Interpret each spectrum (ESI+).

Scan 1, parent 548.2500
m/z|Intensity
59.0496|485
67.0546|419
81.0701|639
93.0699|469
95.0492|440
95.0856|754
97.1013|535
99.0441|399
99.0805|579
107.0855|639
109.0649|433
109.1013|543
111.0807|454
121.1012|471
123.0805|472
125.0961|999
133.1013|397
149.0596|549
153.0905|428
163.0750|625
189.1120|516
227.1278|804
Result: Low-mass fragments fit 133.1013 C10H13+, 111.0807 C7H11O+, 109.1013 C8H13+, 107.0855 C8H11+, 97.1013 C7H13+, 95.0856 C7H11+, 93.0699 C7H9+, 81.0701 C6H9+, 67.0546 C5H7+, 59.0496 C3H7O+. Tentative formulas, best first: C28H38NO10+ (score 0.24, explains 100%). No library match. RT 3.9 min.

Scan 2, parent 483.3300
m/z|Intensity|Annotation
55.0548|241|C4H7+
81.0700|390|C6H9+
83.0856|276|C6H11+
93.0699|415|C7H9+
95.0856|575|C7H11+
97.1012|415|C7H13+
99.0441|294|C5H7O2+
107.0855|438|C8H11+
109.0649|240|C7H9O+
109.1011|248|C8H13+
123.0804|999|
125.0961|761|
133.1009|255|C10H13+
135.0805|240|C9H11O+
180.9896|462|
401.3052|245|C26H41O3+ (CH6O4 lost)
429.3004|579|C27H41O4+ (3 H2O lost)
447.3082|875|C27H43O5+ (2 H2O lost)
448.3125|245|
465.3215|779|C27H45O6+ (H2O lost)
466.3239|295|
483.3268|251|C27H47O7+ (precursor)
Result: Ion formula probably C27H47O7+. A better scan would help confirm this. (p = 0.82). RT 4.0 min.

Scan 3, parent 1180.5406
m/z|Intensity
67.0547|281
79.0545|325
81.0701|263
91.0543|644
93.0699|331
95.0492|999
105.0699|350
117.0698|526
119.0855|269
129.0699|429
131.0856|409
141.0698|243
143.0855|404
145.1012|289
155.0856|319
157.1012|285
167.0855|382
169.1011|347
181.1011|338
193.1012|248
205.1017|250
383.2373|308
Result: Low-mass fragments fit 169.1011 C13H13+, 157.1012 C12H13+, 155.0856 C12H11+, 145.1012 C11H13+, 143.0855 C11H11+, 141.0698 C11H9+, 131.0856 C10H11+, 129.0699 C10H9+, 119.0855 C9H11+, 117.0698 C9H9+, 105.0699 C8H9+, 93.0699 C7H9+, 91.0543 C7H7+, 81.0701 C6H9+, 79.0545 C6H7+, 67.0547 C5H7+. Possible markers: 91.0543 (benzyl or tropylium). No formula scored well. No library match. RT 3.9 min.

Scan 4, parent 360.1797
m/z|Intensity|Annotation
57.0704|101|C4H9+
60.0448|153|
81.0703|52|C6H9+
88.0394|45|
95.0856|76|C7H11+
97.1011|68|C7H13+
105.0335|163|C7H5O+
106.0499|366|
107.0855|55|C8H11+
109.1013|78|C8H13+
121.1012|47|
125.0963|102|
127.1120|74|C8H15O+
149.0598|999|C9H9O2+
150.0631|120|
155.1065|80|C9H15O2+
163.0755|65|C10H11O2+ (C10H15NO3 lost)
201.1483|59|C11H21O3+ (C9H5NO2 lost)
227.1278|57|C12H19O4+ (C8H7NO lost)
343.2486|84|
Result: Ion formula probably C20H26NO5+. A better scan would help confirm this. (p = 0.87). RT 3.8 min.

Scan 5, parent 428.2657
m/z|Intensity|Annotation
55.0548|81|C4H7+
57.0703|78|C4H9+
59.0497|74|C3H7O+
67.0546|77|C5H7+
71.0494|204|C4H7O+
71.0859|77|C5H11+
81.0701|135|C6H9+
83.0857|84|C6H11+
91.0543|160|C7H7+
93.0699|999|C7H9+
95.0491|119|C6H7O+
95.0855|132|C7H11+
97.0649|79|C6H9O+
99.0441|633|C5H7O2+
99.0805|83|C6H11O+
107.0855|109|C8H11+
109.1012|99|C8H13+
111.0805|294|C7H11O+
119.0856|90|C9H11+
123.0804|73|
125.0961|95|
127.1119|73|C8H15O+
Result: Ion C22H38NO7+, likely [M+NH4]+ of C22H34O7; structure open. (p = 0.81). RT 3.9 min.

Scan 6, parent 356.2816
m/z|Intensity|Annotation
57.0704|214|C4H9+
67.0546|309|C5H7+
69.0702|256|C5H9+
81.0700|536|C6H9+
83.0857|218|C6H11+
93.0699|258|C7H9+
95.0855|553|C7H11+
97.1012|205|C7H13+
107.0855|251|C8H11+
109.1012|356|C8H13+
121.1011|295|
123.1168|186|C9H15+
128.1433|902|C8H18N+
135.1168|248|C10H15+
140.1071|209|C8H14NO+
142.1590|305|C9H20N+
151.1118|215|C10H15O+
170.1537|247|C10H20NO+ (C10H18O3 lost)
261.2209|253|C18H29O+ (C2H9NO3 lost)
296.2578|580|C18H34NO2+ (C2H4O2 lost)
319.2267|235|
356.2796|999|C20H38NO4+ (precursor)
Result: Ion formula probably C20H38NO4+. (p = 0.80). RT 3.9 min.

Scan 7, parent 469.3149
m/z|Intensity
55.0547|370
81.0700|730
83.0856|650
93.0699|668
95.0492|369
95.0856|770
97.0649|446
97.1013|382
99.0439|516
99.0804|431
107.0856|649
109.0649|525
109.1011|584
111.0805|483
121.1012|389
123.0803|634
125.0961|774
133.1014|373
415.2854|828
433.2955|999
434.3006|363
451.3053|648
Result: Losses from the precursor: H2O to 451.3053, 2 H2O to 433.2955, 3 H2O to 415.2854. Tentative formulas, best first: C26H45O7+ (score 0.88, explains 100%). Assuming C26H45O7+: fragment formulas: 451.3053 C26H43O6+, 433.2955 C26H41O5+, 415.2854 C26H39O4+, 133.1014 C10H13+, 111.0805 C7H11O+, 109.1011 C8H13+, 109.0649 C7H9O+, 107.0856 C8H11+, 99.0804 C6H11O+, 99.0439 C5H7O2+, 97.1013 C7H13+, 97.0649 C6H9O+, 95.0856 C7H11+, 95.0492 C6H7O+, 93.0699 C7H9+, 83.0856 C6H11+, 81.0700 C6H9+, 55.0547 C4H7+. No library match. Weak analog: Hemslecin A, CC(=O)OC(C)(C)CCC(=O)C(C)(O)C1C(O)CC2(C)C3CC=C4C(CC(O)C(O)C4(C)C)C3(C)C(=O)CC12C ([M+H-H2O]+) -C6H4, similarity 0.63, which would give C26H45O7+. RT 3.9 min.

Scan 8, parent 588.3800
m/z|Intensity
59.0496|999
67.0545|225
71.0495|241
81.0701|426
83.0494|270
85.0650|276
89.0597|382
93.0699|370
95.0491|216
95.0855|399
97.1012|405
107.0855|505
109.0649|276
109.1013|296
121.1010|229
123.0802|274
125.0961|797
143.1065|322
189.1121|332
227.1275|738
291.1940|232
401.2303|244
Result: Low-mass fragments fit 109.1013 C8H13+, 107.0855 C8H11+, 97.1012 C7H13+, 95.0855 C7H11+, 93.0699 C7H9+, 89.0597 C4H9O2+, 83.0494 C5H7O+, 81.0701 C6H9+, 71.0495 C4H7O+, 67.0545 C5H7+, 59.0496 C3H7O+. Possible markers: 89.0597 (polyethylene glycol unit). Tentative formulas, best first: C34H55NO5P+ (score 0.14, explains 100%). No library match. RT 4.0 min.

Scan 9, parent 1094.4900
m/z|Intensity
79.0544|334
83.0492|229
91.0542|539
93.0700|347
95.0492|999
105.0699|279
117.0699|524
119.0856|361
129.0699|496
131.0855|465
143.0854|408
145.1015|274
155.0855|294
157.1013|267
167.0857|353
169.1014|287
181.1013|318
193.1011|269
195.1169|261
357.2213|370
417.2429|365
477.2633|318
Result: Low-mass fragments fit 169.1014 C13H13+, 157.1013 C12H13+, 155.0855 C12H11+, 145.1015 C11H13+, 143.0854 C11H11+, 131.0855 C10H11+, 129.0699 C10H9+, 119.0856 C9H11+, 117.0699 C9H9+, 105.0699 C8H9+, 93.0700 C7H9+, 91.0542 C7H7+, 79.0544 C6H7+. Possible markers: 91.0542 (benzyl or tropylium). No formula scored well. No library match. RT 3.9 min.

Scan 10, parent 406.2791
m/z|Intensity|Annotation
57.0339|49|C3H5O+
57.0703|250|C4H9+
67.0545|58|C5H7+
83.0856|58|C6H11+
97.1012|184|C7H13+
107.0855|61|C8H11+
109.1011|79|C8H13+
125.0960|329|
127.1117|191|C8H15O+
145.1222|56|C8H17O2+
171.1015|110|C9H15O3+
189.1120|310|C9H17O4+
201.1483|999|C11H21O3+
202.1517|123|
227.1278|408|
228.1311|56|
245.1381|507|C12H21O5+ (C8H19NO2 lost)
246.1416|69|
371.2430|244|C20H35O6+ (H2O + NH3 lost)
372.2463|63|
Result: Ion formula probably C20H40NO7+. RT 3.8 min.

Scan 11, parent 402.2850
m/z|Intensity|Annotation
69.0702|444|C5H9+
71.0858|438|C5H11+
81.0701|672|C6H9+
83.0857|380|C6H11+
93.0699|853|C7H9+
95.0855|818|C7H11+
97.0649|415|C6H9O+
97.1012|512|C7H13+
99.0441|442|C5H7O2+
99.0804|482|C6H11O+
107.0855|536|C8H11+
109.1012|979|C8H13+
121.1012|482|
123.0805|449|
125.0961|607|
127.1117|662|C8H15O+
133.1010|399|C10H13+
147.0440|398|C9H7O2+
151.1118|409|C10H15O+
209.1537|581|C13H21O2+ (C8H19NO4 lost)
227.1279|414|C12H19O4+ (C9H21NO2 lost)
367.2483|999|C21H35O5+ (H2O + NH3 lost)
Result: Ion C21H40NO6+, likely [M+NH4]+ of C21H36O6; structure open. (p = 0.75). RT 4.0 min.

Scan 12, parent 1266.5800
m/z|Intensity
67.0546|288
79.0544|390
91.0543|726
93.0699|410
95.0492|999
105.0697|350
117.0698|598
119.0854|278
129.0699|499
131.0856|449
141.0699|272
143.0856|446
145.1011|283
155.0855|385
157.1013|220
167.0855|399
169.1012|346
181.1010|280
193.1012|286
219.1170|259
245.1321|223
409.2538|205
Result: Low-mass fragments fit 169.1012 C13H13+, 157.1013 C12H13+, 155.0855 C12H11+, 145.1011 C11H13+, 143.0856 C11H11+, 141.0699 C11H9+, 131.0856 C10H11+, 129.0699 C10H9+, 119.0854 C9H11+, 117.0698 C9H9+, 105.0697 C8H9+, 93.0699 C7H9+, 91.0543 C7H7+, 79.0544 C6H7+, 67.0546 C5H7+. Possible markers: 91.0543 (benzyl or tropylium). No formula scored well. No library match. RT 4.0 min.

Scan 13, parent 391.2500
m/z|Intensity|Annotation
57.0704|37|C4H9+
59.0496|43|C3H7O+
69.0702|21|C5H9+
71.0858|63|C5H11+
81.0700|32|C6H9+
83.0857|21|C6H11+
93.0700|25|C7H9+
95.0855|32|C7H11+
98.0600|27|
99.0804|24|C6H11O+
103.0754|31|C5H11O2+
107.0855|22|C8H11+
109.1013|29|C8H13+
116.0707|44|
144.0657|51|
144.1019|53|
149.0233|217|C8H5O3+
149.0595|22|C9H9O2+
163.0751|24|C10H11O2+
167.0338|24|C8H7O4+
172.0967|52|
391.2459|999|C23H35O5+ (precursor)
Result: Ion formula probably C23H35O5+. A better scan would help confirm this. (p = 0.75). RT 4.0 min.

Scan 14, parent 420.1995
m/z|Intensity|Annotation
105.0335|86|C7H5O+ benzoyl
141.0181|121|C6H5O4+
149.0598|999|C9H9O2+ (piece *CCOC(=O)c1ccccc1)
150.0631|85|
159.0288|87|C6H7O5+
169.0131|91|C7H5O5+
187.0236|154|C7H7O6+
215.0186|57|C8H7O7+
Result: Likely 2-[2-[2-(2-benzoyloxyethoxy)ethoxy]ethoxy]ethyl benzoate, O=C(OCCOCCOCCOCCOC(=O)c1ccccc1)c1ccccc1 (C22H26O7, [M+NH4]+). Class: Benzene and substituted derivatives. (p = 0.74). RT 3.8 min.
Ranked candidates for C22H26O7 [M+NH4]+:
2-[2-[2-(2-benzoyloxyethoxy)ethoxy]ethoxy]ethyl benzoate, O=C(OCCOCCOCCOCCOC(=O)c1ccccc1)c1ccccc1, p=0.74
other, p=0.26

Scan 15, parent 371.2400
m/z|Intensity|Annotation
55.0547|176|C4H7+
57.0704|999|C4H9+
67.0546|197|C5H7+
79.0544|62|C6H7+
81.0700|105|C6H9+
83.0856|219|C6H11+
91.0542|76|C7H7+
93.0699|399|C7H9+
95.0855|63|C7H11+
97.1012|649|C7H13+
107.0855|194|C8H11+
109.1012|221|C8H13+
111.0804|125|C7H11O+
125.0961|763|
127.1117|481|C8H15O+
135.0804|75|C9H11O+
143.1067|70|C8H15O2+
153.0910|62|C9H13O2+
171.1015|130|C9H15O3+
189.1120|470|C9H17O4+ (C11H18O2 lost)
227.1277|249|C12H19O4+ (C8H16O2 lost)
371.2418|447|C20H35O6+ (precursor)
Result: Ion formula probably C20H35O6+. (p = 0.88). RT 3.8 min.

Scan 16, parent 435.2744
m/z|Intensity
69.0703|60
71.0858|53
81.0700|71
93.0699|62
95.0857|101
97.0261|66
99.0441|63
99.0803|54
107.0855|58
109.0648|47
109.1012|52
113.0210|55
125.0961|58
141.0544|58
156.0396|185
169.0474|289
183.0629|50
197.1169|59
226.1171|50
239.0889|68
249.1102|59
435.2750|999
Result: Low-mass fragments fit 109.1012 C8H13+, 107.0855 C8H11+, 95.0857 C7H11+, 93.0699 C7H9+, 81.0700 C6H9+, 71.0858 C5H11+, 69.0703 C5H9+. No formula scored well. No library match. RT 3.9 min.

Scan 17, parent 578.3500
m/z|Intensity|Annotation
67.0546|195|C5H7+
81.0701|218|C6H9+
83.0857|231|C6H11+
89.0598|316|C4H9O2+
93.0698|175|C7H9+
95.0493|148|C6H7O+
95.0855|286|C7H11+
97.1012|332|C7H13+
99.0440|211|C5H7O2+
107.0856|283|C8H11+
109.1012|200|C8H13+
121.1012|162|
123.0806|165|
125.0962|708|
133.0859|169|C6H13O3+
153.0906|185|C9H13O2+
171.1017|165|C9H15O3+
189.1122|718|C9H17O4+
227.1278|999|C12H19O4+
228.1309|148|
245.1373|313|C12H21O5+
397.2205|149|
Result: Ion formula probably C28H52NO11+. (p = 0.57). RT 3.9 min.

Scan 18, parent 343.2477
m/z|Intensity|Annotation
55.0547|97|C4H7+
57.0704|244|C4H9+
67.0545|74|C5H7+
79.0544|75|C6H7+
81.0700|65|C6H9+
83.0856|73|C6H11+
95.0491|76|C6H7O+
95.0855|60|C7H11+
97.1012|151|C7H13+
105.0335|999|C7H5O+
106.0368|83|
107.0855|85|C8H11+
109.1012|90|C8H13+
125.0960|160|
127.1116|134|C8H15O+
149.0597|707|C9H9O2+ (C10H26O3 lost)
150.0631|63|
163.0753|127|C10H11O2+ (C9H24O3 lost)
183.1015|58|C10H15O3+ (C9H20O2 lost)
267.0167|73|
283.0257|61|
343.2480|107|C19H35O5+ (precursor)
Result: Ion C19H35O5+, likely [M+H]+ of C19H34O5; structure open. A better scan would help confirm this. (p = 0.70). RT 3.8 min.

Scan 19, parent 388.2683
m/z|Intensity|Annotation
55.0547|152|C4H7+
57.0704|126|C4H9+
59.0496|999|C3H7O+
67.0546|107|C5H7+
81.0700|376|C6H9+
83.0493|116|C5H7O+
91.0542|171|C7H7+
93.0699|894|C7H9+
95.0492|110|C6H7O+
95.0855|154|C7H11+
99.0440|105|C5H7O2+
101.0598|195|C5H9O2+
109.1011|130|C8H13+
111.0805|242|C7H11O+
121.1011|117|
149.0961|167|C10H13O+
163.1119|108|C11H15O+
167.1067|308|C10H15O2+
183.1017|123|C10H15O3+
191.1066|195|C12H15O2+ (C8H23NO4 lost)
209.1172|613|C12H17O3+ (C8H21NO3 lost)
353.2325|370|C20H33O5+ (H2O + NH3 lost)
Result: Ion C20H38NO6+, likely [M+NH4]+ of C20H34O6; structure open. (p = 0.82). RT 4.0 min.
Ranked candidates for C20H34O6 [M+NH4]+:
C=C1CC(C)C(O)C(C)C(O)C(C)C(=O)OC(C)C(C)C(O)C(C)C1=O, p=0.11
CCC1OC(=O)C(C)C(=O)C(C)C(O)C(C)CCC(=O)C(C)C(O)C1C, p=0.07
other, p=0.82

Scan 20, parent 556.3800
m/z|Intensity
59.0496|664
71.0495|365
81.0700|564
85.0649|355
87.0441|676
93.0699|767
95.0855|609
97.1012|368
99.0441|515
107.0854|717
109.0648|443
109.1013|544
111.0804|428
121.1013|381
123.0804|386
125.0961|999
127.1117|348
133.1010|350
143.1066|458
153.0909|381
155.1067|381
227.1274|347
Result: Low-mass fragments fit 133.1010 C10H13+, 109.1013 C8H13+, 107.0854 C8H11+, 97.1012 C7H13+, 95.0855 C7H11+, 93.0699 C7H9+, 87.0441 C4H7O2+, 81.0700 C6H9+, 71.0495 C4H7O+, 59.0496 C3H7O+. Tentative formulas, best first: C37H50NO3+ (score 0.19, explains 100%). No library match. RT 4.0 min.

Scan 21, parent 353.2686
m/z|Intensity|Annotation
67.0546|439|C5H7+
79.0544|230|C6H7+
81.0700|663|C6H9+
93.0699|456|C7H9+
95.0855|645|C7H11+
107.0855|401|C8H11+
109.1012|312|C8H13+
121.1012|426|
123.1167|184|C9H15+
131.0855|239|C10H11+
135.1167|383|C10H15+
145.1011|198|C11H13+
147.1168|162|C11H15+
149.1325|368|C11H17+
159.1169|184|C12H15+ (C9H22O4 lost)
161.1325|182|C12H17+ (C9H20O4 lost)
163.1481|301|C12H19+ (C9H18O4 lost)
173.1325|241|C13H17+ (C8H20O4 lost)
187.1482|146|C14H19+ (C7H18O4 lost)
243.2106|461|C18H27+ (C3H10O4 lost)
261.2210|999|C18H29O+ (C3H8O3 lost)
262.2245|209|
Result: Tentatively the lipid MG 18:3 (C21H36O4, [M+H]+). (p = 0.57). RT 3.9 min.

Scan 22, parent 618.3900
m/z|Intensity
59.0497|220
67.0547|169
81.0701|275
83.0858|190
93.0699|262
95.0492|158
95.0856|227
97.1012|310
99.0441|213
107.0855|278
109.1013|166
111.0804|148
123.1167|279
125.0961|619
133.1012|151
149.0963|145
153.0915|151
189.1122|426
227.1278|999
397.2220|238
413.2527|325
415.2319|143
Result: Low-mass fragments fit 133.1012 C10H13+, 123.1167 C9H15+, 109.1013 C8H13+, 107.0855 C8H11+, 97.1012 C7H13+, 95.0856 C7H11+, 93.0699 C7H9+, 83.0858 C6H11+, 81.0701 C6H9+, 67.0547 C5H7+, 59.0497 C3H7O+. No formula scored well. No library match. RT 3.9 min.

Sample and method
Organism: Homo sapiens
Instrument: Q Exactive
Sample: time: day 5; method: C18 reverse phase, positive ESI, Q Exactive; material: arm skin swab; extract: ethanol-water (9:1)
Repository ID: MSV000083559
